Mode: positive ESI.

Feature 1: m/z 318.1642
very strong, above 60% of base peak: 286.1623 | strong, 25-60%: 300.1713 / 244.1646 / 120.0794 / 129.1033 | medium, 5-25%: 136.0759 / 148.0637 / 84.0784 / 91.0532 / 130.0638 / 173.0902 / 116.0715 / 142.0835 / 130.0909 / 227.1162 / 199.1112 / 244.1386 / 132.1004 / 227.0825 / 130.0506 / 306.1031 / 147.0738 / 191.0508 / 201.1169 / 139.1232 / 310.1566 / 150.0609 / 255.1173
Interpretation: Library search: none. No confident formula. Neutral losses: C2H2O3 to 244.1646. Small ions: 139.1232 C8H15N2+, 136.0759 C8H10NO+, 116.0715 C5H10NO2+. Retention time: 118 s.

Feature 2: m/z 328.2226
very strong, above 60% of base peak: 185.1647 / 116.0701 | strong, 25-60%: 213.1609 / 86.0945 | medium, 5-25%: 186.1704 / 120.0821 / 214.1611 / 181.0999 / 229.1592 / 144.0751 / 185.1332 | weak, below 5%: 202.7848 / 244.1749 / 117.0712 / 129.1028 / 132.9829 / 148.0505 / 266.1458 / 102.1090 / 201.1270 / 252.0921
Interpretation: Ion C16H30N3O4+, likely [M+H]+ of C16H29N3O4; structure open. This scan alone may not settle the call. Retention time: 120 s.
Ranked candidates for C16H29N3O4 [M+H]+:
- 0.13 Val-Leu-Pro, CC(C)CC(NC(=O)C(N)C(C)C)C(=O)N1CCCC1C(=O)O
- 0.10 Ile-Val-Pro, CCC(C)C(N)C(=O)NC(C(=O)N1CCCC1C(=O)O)C(C)C
- 0.10 Leu-Val-Pro, CC(C)CC(N)C(=O)NC(C(=O)N1CCCC1C(=O)O)C(C)C
- 0.10 Val-Ile-Pro, CCC(C)C(NC(=O)C(N)C(C)C)C(=O)N1CCCC1C(=O)O
- 0.57 none of these
Peak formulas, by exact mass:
- 201.1270: C14H17O+
- 185.1647: C10H21N2O+
- 185.1332: C14H17+
- 181.0999: C14H13+
- 148.0505: C7H6N3O+
- 144.0751: C5H10N3O2+
- 129.1028: C6H13N2O+
- 116.0701: C5H10NO2+

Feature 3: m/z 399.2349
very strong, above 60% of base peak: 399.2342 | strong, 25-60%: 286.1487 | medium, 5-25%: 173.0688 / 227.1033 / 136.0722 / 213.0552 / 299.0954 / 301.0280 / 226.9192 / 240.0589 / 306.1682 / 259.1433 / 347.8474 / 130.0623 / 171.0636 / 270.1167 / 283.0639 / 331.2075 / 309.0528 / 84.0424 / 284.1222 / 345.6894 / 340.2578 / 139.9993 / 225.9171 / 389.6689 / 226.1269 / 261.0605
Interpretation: Ion C17H31N6O5+, likely [M+H]+ of C17H30N6O5; structure open. This scan alone may not settle the call. Retention time: 121 s.
Peak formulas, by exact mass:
- 399.2342: C17H31N6O5+ (precursor)
- 331.2075: C13H27N6O4+ loss of C4H4O
- 306.1682: C15H22N4O3+•
- 286.1487: C11H20N5O4+
- 284.1222: C12H18N3O5+
- 259.1433: C15H19N2O2+
- 227.1033: C10H15N2O4+
- 213.0552: C13H9O3+
- 136.0722: C3H10N3O3+

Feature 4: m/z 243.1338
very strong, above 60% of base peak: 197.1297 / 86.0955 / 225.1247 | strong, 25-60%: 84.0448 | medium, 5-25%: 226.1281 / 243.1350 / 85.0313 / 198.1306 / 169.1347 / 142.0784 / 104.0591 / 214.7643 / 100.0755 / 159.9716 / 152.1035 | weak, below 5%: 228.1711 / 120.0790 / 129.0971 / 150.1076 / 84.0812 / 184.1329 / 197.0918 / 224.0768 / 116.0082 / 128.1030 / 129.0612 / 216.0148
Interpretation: The ion is C11H19N2O4+. This scan alone may not settle the call. Retention time: 121 s.

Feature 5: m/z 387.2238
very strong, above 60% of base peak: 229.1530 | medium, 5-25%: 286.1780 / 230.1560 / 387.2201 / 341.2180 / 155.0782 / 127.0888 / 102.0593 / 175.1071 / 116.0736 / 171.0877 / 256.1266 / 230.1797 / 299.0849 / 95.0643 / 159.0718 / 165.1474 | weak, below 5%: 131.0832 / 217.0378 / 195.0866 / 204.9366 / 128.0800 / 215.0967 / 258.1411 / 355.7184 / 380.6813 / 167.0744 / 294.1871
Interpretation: Best ion formula, uncertain: C17H31N4O6+. Retention time: 123 s.
Peak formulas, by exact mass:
- 387.2201: C17H31N4O6+ (precursor)
- 341.2180: C16H29N4O4+ loss of CH2O2
- 256.1266: C11H18N3O4+
- 229.1530: C11H21N2O3+
- 215.0967: C4H15N4O6+
- 175.1071: C7H15N2O3+
- 171.0877: C6H11N4O2+

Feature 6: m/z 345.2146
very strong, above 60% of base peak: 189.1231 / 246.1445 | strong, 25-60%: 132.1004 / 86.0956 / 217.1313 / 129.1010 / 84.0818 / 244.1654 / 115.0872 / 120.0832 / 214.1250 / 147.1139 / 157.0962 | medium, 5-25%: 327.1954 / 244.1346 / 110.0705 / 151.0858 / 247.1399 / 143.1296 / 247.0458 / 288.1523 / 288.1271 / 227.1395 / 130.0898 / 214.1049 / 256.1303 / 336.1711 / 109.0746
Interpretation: Best ion formula, uncertain: C15H29N4O5+. This scan alone may not settle the call. Retention time: 125 s.
Ranked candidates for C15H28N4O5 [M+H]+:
- 0.10 Asn-Val-Leu, CC(C)CC(NC(=O)C(NC(=O)C(N)CC(N)=O)C(C)C)C(=O)O
- 0.09 Asn-Val-Ile, CCC(C)C(NC(=O)C(NC(=O)C(N)CC(N)=O)C(C)C)C(=O)O
- 0.81 none of these
Peak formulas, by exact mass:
- 288.1523: C12H22N3O5+ loss of C3H7N
- 247.1399: C9H19N4O4+ loss of C6H10O
- 246.1445: C10H20N3O4+ loss of C5H9NO
- 244.1654: C11H22N3O3+
- 227.1395: C11H19N2O3+
- 217.1313: C13H17N2O+
- 214.1049: C8H14N4O3+•
- 189.1231: C8H17N2O3+
- 157.0962: C7H13N2O2+
- 151.0858: C8H11N2O+
- 143.1296: C6H15N4+
- 129.1010: C6H13N2O+
- 115.0872: C5H11N2O+
- 110.0705: C5H8N3+
- 109.0746: C6H9N2+
- 86.0956: C5H12N+

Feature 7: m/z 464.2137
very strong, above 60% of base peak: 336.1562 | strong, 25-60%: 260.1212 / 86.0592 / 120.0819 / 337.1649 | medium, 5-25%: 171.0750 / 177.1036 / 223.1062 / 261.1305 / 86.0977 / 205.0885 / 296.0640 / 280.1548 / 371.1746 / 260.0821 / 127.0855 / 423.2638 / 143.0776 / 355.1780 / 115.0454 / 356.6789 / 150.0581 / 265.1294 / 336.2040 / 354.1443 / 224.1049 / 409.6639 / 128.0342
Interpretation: Ion C21H30N5O7+, likely [M+H]+ of C21H29N5O7; structure open. Likely class: Carboxylic acids and derivatives. This scan alone may not settle the call. Retention time: 125 s.
Ranked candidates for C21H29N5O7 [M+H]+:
- 0.16 CC(NC(=O)CNC(=O)C1CC(O)CN1C(=O)C(Cc1ccccc1)NC(=O)CN)C(=O)O (in silico)
- 0.84 none of these
Peak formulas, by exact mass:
- 355.1780: C19H23N4O3+
- 354.1443: C19H20N3O4+
- 296.0640: C12H12N2O7+•
- 260.1212: C5H18N5O7+
- 260.0821: C18H12O2+•
- 223.1062: C11H15N2O3+
- 205.0885: C15H11N+•
- 171.0750: C7H11N2O3+
- 128.0342: C5H6NO3+
- 127.0855: C6H11N2O+
- 86.0592: C4H8NO+

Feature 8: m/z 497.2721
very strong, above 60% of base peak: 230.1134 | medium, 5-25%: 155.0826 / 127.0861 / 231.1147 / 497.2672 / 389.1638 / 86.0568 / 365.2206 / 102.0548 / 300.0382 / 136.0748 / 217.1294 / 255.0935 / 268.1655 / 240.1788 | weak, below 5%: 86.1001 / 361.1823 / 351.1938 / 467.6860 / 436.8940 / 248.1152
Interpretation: Best ion formula, uncertain: C22H37N6O7+. Retention time: 125 s.
Ranked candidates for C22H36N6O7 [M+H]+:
- 0.20 CCC(C)C(NC(=O)C1CCCN1C(=O)CN)C(=O)N1CCCC1C(=O)NC(CC(N)=O)C(=O)O
- 0.04 CCC(C)C(NC(=O)CNC(=O)C1CCCN1)C(=O)N1CCCC1C(=O)NC(CC(N)=O)C(=O)O (in silico)
- 0.76 none of these
Peak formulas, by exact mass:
- 497.2672: C22H37N6O7+ (precursor)
- 361.1823: C13H25N6O6+
- 351.1938: C19H23N6O+
- 268.1655: C13H22N3O3+
- 255.0935: C6H15N4O7+
- 230.1134: C9H16N3O4+
- 217.1294: C8H17N4O3+
- 136.0748: C8H10NO+
- 127.0861: C6H11N2O+
- 102.0548: C4H8NO2+

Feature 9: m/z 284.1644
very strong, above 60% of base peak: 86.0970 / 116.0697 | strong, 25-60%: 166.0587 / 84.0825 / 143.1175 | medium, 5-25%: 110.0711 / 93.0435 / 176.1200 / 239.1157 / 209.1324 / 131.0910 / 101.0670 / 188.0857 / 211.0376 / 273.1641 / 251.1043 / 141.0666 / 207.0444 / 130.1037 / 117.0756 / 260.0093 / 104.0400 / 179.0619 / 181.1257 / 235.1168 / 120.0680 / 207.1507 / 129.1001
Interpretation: Ion C18H22NO2+, likely [M+H]+ of C18H21NO2; structure open. Retention time: 126 s.
Ranked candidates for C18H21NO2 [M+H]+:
- 0.12 HDMP-28, COC(=O)C(c1ccc2ccccc2c1)C1CCCCN1
- 0.03 [2-[2-(dimethylamino)propoxy]phenyl]-phenylmethanone, CC(COc1ccccc1C(=O)c1ccccc1)N(C)C
- 0.85 none of these
Peak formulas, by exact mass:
- 209.1324: C16H17+ loss of C2H5NO2
- 176.1200: C12H16O+•
- 116.0697: C5H10NO2+
- 86.0970: C5H12N+

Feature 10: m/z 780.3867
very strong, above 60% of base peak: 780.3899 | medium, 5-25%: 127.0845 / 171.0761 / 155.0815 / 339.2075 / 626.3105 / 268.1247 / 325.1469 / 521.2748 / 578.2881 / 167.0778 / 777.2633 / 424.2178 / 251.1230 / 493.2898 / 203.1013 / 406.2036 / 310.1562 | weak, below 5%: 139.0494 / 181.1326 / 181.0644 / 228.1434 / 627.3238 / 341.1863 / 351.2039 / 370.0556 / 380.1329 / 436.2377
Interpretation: Ion C34H54N9O12+, likely [M+H]+ of C34H53N9O12; structure open. This scan alone may not settle the call. Retention time: 126 s.
Peak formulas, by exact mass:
- 780.3899: C34H54N9O12+ (precursor)
- 203.1013: C8H15N2O4+
- 181.1326: C10H17N2O+
- 181.0644: C13H9O+
- 171.0761: C7H11N2O3+
- 155.0815: C7H11N2O2+
- 139.0494: C6H7N2O2+

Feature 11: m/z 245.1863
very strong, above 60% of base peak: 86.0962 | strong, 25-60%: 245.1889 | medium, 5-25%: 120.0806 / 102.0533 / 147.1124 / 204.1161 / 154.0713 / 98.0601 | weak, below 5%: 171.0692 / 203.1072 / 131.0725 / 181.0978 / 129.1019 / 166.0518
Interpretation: Ion C12H25N2O3+, likely [M+H]+ of C12H24N2O3; structure open. Likely class: Carboxylic acids and derivatives. This scan alone may not settle the call. Retention time: 126 s.
Ranked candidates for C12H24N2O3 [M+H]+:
- 0.10 Leucylleucine, CC(C)CC(N)C(=O)NC(CC(C)C)C(=O)O
- 0.05 H-Leu-Ile-OH, CCC(C)C(NC(=O)C(N)CC(C)C)C(=O)O
- 0.03 H-Ile-Leu-OH, CCC(C)C(N)C(=O)NC(CC(C)C)C(=O)O
- 0.82 none of these
Peak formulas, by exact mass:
- 147.1124: C6H15N2O2+ loss of C6H10O
- 129.1019: C6H13N2O+
- 120.0806: C8H10N+
- 98.0601: C5H8NO+
- 86.0962: C5H12N+

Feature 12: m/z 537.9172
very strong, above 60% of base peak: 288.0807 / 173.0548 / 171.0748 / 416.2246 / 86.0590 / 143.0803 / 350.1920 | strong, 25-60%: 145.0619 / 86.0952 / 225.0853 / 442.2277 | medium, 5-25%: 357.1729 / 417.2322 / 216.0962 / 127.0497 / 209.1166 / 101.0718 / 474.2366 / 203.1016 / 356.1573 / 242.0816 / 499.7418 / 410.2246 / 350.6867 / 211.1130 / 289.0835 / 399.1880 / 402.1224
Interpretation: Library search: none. No confident formula. Small ions: 101.0718 C4H9N2O+, 86.0952 C5H12N+, 86.0590 C4H8NO+. Retention time: 128 s.

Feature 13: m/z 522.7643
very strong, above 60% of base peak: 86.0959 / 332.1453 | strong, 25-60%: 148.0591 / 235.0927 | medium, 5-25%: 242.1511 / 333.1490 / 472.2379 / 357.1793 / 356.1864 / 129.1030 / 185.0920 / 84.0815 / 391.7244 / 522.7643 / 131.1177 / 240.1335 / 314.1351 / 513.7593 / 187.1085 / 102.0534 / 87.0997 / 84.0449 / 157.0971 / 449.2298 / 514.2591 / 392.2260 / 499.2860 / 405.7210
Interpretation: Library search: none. No confident formula. Small ions: 129.1030 C6H13N2O+, 86.0959 C5H12N+, 84.0815 C5H10N+, 84.0449 C4H6NO+. Retention time: 129 s.

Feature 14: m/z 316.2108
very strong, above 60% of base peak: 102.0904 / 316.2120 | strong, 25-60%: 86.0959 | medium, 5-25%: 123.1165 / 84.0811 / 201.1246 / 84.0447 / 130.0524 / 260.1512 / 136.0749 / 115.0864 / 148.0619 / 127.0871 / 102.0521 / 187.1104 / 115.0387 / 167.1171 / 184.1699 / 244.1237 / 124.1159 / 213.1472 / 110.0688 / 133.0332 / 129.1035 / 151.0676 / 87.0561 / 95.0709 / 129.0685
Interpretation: Ion C16H30NO5+, likely [M+H]+ of C16H29NO5; structure open. This scan alone may not settle the call. Retention time: 130 s.
Ranked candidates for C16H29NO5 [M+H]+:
- 0.09 COC(=O)CCC(=O)OCCN1C(C)(C)CC(O)CC1(C)C
- 0.03 CC1(C)CC(OC(=O)CCCC(=O)O)CC(C)(C)N1CCO (in silico)
- 0.88 none of these
Peak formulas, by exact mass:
- 316.2120: C16H30NO5+ (precursor)
- 213.1472: C12H21O3+
- 187.1104: C13H15O+
- 184.1699: C11H22NO+
- 136.0749: C8H10NO+
- 129.0685: C10H9+
- 123.1165: C9H15+
- 115.0387: C5H7O3+
- 102.0904: C5H12NO+
- 86.0959: C5H12N+
- 84.0811: C5H10N+
- 84.0447: C4H6NO+

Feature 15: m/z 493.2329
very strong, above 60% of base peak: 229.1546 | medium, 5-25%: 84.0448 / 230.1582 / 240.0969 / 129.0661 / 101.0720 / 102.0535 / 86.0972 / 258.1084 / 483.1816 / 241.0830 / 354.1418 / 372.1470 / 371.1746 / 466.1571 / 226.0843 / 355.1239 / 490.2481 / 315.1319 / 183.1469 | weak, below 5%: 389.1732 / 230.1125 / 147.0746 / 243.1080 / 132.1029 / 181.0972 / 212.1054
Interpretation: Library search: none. No confident formula. Small ions: 102.0535 C4H8NO2+, 86.0972 C5H12N+, 84.0448 C4H6NO+. Retention time: 130 s.

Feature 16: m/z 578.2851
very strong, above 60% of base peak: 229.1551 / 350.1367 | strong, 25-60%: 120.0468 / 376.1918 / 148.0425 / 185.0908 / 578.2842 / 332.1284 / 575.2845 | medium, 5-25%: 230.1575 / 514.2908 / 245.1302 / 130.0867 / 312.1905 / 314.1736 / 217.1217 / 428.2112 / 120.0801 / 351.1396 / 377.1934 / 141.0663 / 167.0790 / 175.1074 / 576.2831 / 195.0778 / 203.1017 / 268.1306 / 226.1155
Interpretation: Ion C24H44N5O9S+, likely [M+H]+ of C24H43N5O9S; structure open. Retention time: 131 s.
Ranked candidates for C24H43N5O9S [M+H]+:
- 0.07 CC(C)CC(NC(=O)C1CCCN1C(=O)C(CCS(C)=O)NC(=O)C(NC(=O)C(N)C(C)O)C(C)O)C(=O)O (in silico)
- 0.03 CCC(C)C(NC(=O)C1CCCN1C(=O)C(CCS(C)=O)NC(=O)C(NC(=O)C(N)C(C)O)C(C)O)C(=O)O (in silico)
- 0.90 none of these
Peak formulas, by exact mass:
- 578.2842: C24H44N5O9S+ (precursor)
- 350.1367: C13H24N3O6S+
- 312.1905: C15H26N3O4+
- 229.1551: C11H21N2O3+
- 217.1217: C14H17O2+
- 203.1017: C8H15N2O4+
- 185.0908: C8H13N2O3+
- 175.1074: C7H15N2O3+
- 148.0425: C5H10NO2S+
- 141.0663: C6H9N2O2+
- 130.0867: C6H12NO2+
- 120.0801: C8H10N+
- 120.0468: C4H10NOS+

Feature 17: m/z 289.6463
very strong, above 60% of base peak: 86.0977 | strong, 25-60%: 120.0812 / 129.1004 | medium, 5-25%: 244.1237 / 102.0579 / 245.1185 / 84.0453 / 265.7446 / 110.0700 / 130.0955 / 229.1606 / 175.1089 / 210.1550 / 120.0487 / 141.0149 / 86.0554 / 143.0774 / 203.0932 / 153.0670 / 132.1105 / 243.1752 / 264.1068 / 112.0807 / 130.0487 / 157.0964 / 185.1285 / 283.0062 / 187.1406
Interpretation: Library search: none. No confident formula. Small ions: 84.0453 C4H6NO+. Retention time: 131 s.

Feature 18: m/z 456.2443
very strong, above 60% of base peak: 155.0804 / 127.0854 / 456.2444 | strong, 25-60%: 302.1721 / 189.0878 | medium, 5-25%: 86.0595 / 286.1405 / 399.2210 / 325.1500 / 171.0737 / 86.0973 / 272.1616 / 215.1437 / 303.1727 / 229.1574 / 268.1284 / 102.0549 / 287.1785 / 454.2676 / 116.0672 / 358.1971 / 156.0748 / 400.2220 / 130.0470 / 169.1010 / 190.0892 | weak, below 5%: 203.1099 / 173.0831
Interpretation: Ion C20H34N5O7+, likely [M+H]+ of C20H33N5O7; structure open. Retention time: 132 s.
Peak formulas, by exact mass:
- 456.2444: C20H34N5O7+ (precursor)
- 399.2210: C18H31N4O6+ loss of C2H3NO
- 358.1971: C16H28N3O6+ loss of C4H6N2O
- 325.1500: C14H21N4O5+
- 268.1284: C12H18N3O4+
- 229.1574: C16H21O+
- 215.1437: C15H19O+
- 189.0878: C7H13N2O4+
- 171.0737: C5H9N5O2+•
- 169.1010: C13H13+
- 155.0804: C7H11N2O2+
- 127.0854: C6H11N2O+
- 102.0549: C4H8NO2+
- 86.0973: C5H12N+
- 86.0595: C4H8NO+

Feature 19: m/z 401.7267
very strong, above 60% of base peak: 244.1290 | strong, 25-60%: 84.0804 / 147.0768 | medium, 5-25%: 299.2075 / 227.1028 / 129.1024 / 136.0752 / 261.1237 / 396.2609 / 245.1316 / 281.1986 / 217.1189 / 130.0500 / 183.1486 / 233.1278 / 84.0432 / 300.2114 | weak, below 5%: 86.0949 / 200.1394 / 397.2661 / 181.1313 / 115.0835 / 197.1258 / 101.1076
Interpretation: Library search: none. No confident formula. Small ions: 130.0500 C5H8NO3+, 129.1024 C6H13N2O+, 84.0804 C5H10N+. Retention time: 133 s.

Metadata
Source given for the study: Homo sapiens
Mass spectrometer: maXis
Setting: aerobic
Method: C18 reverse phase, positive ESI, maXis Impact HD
Medium: brain heart infusion broth
Material: culture supernatant
Extract: SPE, 100% methanol elution
Strain: Actinomyces sp. F0332
Data set: HMP cultures full set
Accession: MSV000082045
